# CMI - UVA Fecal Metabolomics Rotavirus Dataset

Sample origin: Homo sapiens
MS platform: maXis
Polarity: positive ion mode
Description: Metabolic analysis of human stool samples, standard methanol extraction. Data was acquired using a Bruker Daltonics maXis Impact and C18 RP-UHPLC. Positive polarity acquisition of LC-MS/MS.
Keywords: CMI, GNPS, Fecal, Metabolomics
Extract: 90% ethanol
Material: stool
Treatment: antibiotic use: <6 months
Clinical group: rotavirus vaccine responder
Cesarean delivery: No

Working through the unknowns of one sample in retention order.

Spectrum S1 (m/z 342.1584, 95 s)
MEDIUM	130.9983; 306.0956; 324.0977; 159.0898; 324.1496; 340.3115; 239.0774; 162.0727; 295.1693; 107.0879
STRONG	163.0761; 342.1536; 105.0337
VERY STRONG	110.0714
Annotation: Low-mass fragments fit 110.0714 C5H8N3+.

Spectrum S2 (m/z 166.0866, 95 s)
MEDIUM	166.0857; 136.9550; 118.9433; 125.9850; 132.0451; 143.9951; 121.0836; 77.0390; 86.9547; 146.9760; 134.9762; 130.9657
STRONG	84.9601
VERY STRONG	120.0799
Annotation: Ion formula C9H12NO2+; adduct and structure open. This scan alone may not settle the call.

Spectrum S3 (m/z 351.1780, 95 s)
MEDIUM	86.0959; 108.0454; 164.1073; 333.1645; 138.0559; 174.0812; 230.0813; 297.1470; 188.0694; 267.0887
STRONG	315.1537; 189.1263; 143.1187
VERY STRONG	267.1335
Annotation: Best ion formula, uncertain: C14H27N2O8+. This scan alone may not settle the call.
Annotated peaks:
- 333.1645 = C14H25N2O7+ loss of H2O
- 267.1335 = C13H19N2O4+ loss of CH8O4
- 164.1073 = C10H14NO+ loss of C4H13NO7
- 143.1187 = C7H15N2O+
- 138.0559 = C7H8NO2+
- 108.0454 = C6H6NO+
- 86.0959 = C5H12N+
